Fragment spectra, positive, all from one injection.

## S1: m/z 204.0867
60.0448 (100) = C2H6NO+
84.9597 (5)
85.0285 (7) = C4H5O2+
128.9507 (5)
139.9825 (6)
144.0811 (5)
146.0602 (37)
159.0917 (4)
163.0024 (6)
163.9406 (9)
181.9512 (5)
188.0706 (55)
204.0868 (13) = C8H14NO5+ precursor
-> Tentatively N-acetylglucosamine, CC(=O)NC1C(O)OC(CO)C(O)C1O or a related isomer (C8H15NO6, [M+H-H2O]+). Likely class: Organooxygen compounds. A better scan would help confirm this. Estimated probability 0.61. Retention 1.3 min.
Candidates for C8H15NO6 [M+H-H2O]+, with the chance of each: N-acetylglucosamine, CC(=O)NC1C(O)OC(CO)C(O)C1O: 38%; N-Acetyl-D-Mannosamine, CC(=O)NC(C=O)C(O)C(O)C(O)CO: 4%; CC(=O)NC1C(O)C(O)OC(CO)C1O: 3%; other: 55%

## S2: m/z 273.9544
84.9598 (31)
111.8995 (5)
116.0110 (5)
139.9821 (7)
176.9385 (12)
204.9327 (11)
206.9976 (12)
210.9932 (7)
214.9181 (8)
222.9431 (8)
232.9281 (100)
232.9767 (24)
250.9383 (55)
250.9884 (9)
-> Reads as inorganic or metal-containing ion. Estimated probability 0.80. Retention 1.3 min.

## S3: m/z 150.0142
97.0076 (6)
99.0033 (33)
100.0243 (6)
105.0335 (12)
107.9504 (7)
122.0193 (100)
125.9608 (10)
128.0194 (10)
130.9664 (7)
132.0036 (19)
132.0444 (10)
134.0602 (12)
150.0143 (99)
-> Mass differences fit H2O to 132.0036, CO to 122.0193. Retention 1.3 min.

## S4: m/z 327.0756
110.0601 (4) = C6H8NO+
134.0478 (17) = C7H6N2O+•
149.0711 (12) = C8H9N2O+
150.0551 (20) = C8H8NO2+
152.0712 (5) = C8H10NO2+
193.9903 (4)
247.1189 (100) = C12H15N4O2+ (loss of SO3)
248.1223 (10)
327.0748 (4) = C12H15N4O5S+ precursor
-> Tentative composition C12H15N4O5S+. Estimated probability 0.68. Retention 1.3 min.

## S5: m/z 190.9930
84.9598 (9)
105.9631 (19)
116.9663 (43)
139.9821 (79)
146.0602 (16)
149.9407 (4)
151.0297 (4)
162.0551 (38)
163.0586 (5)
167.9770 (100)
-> Reads as inorganic or metal-containing ion. Estimated probability 0.80. Retention 1.3 min.

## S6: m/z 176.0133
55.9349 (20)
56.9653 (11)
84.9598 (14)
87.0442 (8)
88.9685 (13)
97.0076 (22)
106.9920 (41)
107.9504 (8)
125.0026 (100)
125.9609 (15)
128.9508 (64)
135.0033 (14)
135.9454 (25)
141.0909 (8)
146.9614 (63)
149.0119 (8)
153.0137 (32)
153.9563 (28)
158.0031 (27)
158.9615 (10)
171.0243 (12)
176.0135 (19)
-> Probably not a sample metabolite as such: iron adduct ion, FeC5H12O3+. A better scan would help confirm this. Estimated probability 0.95. Retention 1.4 min.

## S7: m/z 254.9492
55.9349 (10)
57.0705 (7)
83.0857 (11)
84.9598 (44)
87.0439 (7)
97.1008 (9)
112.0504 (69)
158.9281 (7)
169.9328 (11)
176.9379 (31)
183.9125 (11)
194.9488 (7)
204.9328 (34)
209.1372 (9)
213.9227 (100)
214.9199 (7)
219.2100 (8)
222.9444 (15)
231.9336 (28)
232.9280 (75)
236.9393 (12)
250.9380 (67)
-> Reads as inorganic or metal-containing ion. Estimated probability 0.80. Retention 1.4 min.

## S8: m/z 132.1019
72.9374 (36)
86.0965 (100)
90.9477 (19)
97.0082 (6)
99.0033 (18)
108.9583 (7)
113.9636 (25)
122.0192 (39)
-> Likely formula C6H13NO2 ([M+H]+, ion C6H14NO2+). Some main peaks are unassigned, so the spectrum may be mixed. Retention 1.4 min.

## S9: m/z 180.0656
105.0335 (100) = C7H5O+ benzoyl
111.9684 (15)
120.0809 (43)
129.9793 (6)
139.9816 (4)
174.9847 (8)
-> Likely Hippuric acid, O=C(O)CNC(=O)c1ccccc1 (C9H9NO3, [M+H]+). Likely class: Benzene and substituted derivatives. Estimated probability 0.72. Retention 1.5 min.
Candidates for C9H9NO3 [M+H]+, with the chance of each: Hippuric acid, O=C(O)CNC(=O)c1ccccc1: 72%; other: 28%

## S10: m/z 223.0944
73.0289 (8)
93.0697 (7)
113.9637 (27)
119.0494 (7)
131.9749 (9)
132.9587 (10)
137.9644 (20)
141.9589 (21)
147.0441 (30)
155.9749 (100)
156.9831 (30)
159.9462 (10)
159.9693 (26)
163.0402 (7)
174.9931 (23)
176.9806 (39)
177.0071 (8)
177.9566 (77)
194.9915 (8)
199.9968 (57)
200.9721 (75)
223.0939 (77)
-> By mass alone: 93.0697 C7H9+, 73.0289 C3H5O2+. Retention 1.5 min.

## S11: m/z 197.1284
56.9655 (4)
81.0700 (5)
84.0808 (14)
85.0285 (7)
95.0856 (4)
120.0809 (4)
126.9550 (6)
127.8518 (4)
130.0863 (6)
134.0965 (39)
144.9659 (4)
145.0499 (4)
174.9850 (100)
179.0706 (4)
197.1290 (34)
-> Tentative composition C10H17N2O2+. Some main peaks are unassigned, so the spectrum may be mixed. Retention 1.5 min.

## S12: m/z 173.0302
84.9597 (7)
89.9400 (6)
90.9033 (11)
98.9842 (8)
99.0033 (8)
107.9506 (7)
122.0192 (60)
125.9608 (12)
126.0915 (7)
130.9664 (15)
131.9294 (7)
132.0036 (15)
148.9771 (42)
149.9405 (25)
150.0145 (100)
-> Reads as inorganic or metal-containing ion. Estimated probability 0.80. Retention 1.5 min.

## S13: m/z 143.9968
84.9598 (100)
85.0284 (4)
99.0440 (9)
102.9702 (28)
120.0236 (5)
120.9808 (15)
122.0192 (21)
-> Reads as inorganic or metal-containing ion. Estimated probability 0.80. Retention 1.5 min.

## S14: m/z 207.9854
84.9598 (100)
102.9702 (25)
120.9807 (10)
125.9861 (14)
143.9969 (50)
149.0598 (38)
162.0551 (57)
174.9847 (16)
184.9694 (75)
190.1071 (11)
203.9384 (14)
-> Reads as inorganic or metal-containing ion. Estimated probability 0.80. Retention 1.5 min.

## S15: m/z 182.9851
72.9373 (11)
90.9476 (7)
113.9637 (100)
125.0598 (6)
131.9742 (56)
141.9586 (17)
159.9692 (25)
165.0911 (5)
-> Reads as inorganic or metal-containing ion. Estimated probability 0.80. Retention 1.6 min.

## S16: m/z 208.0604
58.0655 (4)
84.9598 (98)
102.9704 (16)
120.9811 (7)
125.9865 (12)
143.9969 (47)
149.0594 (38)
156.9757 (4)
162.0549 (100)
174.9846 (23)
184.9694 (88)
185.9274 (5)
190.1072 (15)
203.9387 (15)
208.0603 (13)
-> Probably not a sample metabolite as such: calcium adduct ion, CaC4H14N3O4+. Estimated probability 0.60. Retention 1.6 min.

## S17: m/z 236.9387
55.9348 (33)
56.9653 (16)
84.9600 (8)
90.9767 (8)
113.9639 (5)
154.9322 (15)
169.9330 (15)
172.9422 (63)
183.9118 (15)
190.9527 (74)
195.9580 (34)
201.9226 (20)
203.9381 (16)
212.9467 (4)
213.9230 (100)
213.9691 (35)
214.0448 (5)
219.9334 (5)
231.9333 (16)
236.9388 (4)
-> Reads as inorganic or metal-containing ion. Estimated probability 0.80. Retention 1.6 min.

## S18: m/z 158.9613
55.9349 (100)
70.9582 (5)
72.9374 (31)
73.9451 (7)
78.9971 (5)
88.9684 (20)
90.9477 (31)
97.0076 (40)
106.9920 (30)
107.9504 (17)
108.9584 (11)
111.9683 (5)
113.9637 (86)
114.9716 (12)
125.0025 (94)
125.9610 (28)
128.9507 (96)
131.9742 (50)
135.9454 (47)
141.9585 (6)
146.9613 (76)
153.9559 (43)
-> Reads as inorganic or metal-containing ion. Estimated probability 0.80. Retention 1.6 min.

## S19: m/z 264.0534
67.0546 (4) = C5H7+
84.9600 (6)
95.0493 (22) = C6H7O+
123.0440 (100) = C7H7O2+
124.0525 (6)
127.0757 (8) = C7H11O2+
129.0541 (4) = C6H9O3+
135.0033 (14)
144.9813 (4)
155.0704 (36) = C8H11O3+
156.0785 (5)
162.9919 (6)
219.0687 (81)
240.9096 (6)
-> Tentative composition C9H14NO6S+. Another ion of the same compound would help confirm this. Estimated probability 0.79. Retention 1.6 min.

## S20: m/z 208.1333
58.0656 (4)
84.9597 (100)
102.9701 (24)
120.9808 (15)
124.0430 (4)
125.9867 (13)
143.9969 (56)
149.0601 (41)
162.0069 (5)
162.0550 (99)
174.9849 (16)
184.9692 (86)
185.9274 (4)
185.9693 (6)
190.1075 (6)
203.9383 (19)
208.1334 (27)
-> Tentative composition C12H18NO2+. Some main peaks are unassigned, so the spectrum may be mixed. Retention 1.6 min.

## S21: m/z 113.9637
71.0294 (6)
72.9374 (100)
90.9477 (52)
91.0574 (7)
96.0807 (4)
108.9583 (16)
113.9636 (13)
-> Probably not a sample metabolite as such: iron adduct ion, FeC2H4NO+. Estimated probability 0.97. Retention 1.6 min.

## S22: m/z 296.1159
84.0445 (11) = C4H6NO+
108.9951 (13) = C2H5O3S+
120.0809 (42) = C8H10N+
136.0064 (33) = C3H6NO3S+
152.0374 (10) = C4H10NO3S+
166.0860 (15) = C9H12NO2+
182.0116 (100) = C4H8NO5S+
232.9272 (13)
244.8847 (6)
250.9375 (13)
-> Likely formula C11H21NO6S ([M+H]+, ion C11H22NO6S+). A better scan would help confirm this. Estimated probability 0.82. Retention 1.6 min.
Candidates for C11H21NO6S [M+H]+, with the chance of each: CCCCCC(=O)CC(NCCS(=O)(=O)O)C(=O)O (in silico): 15%; other: 85%
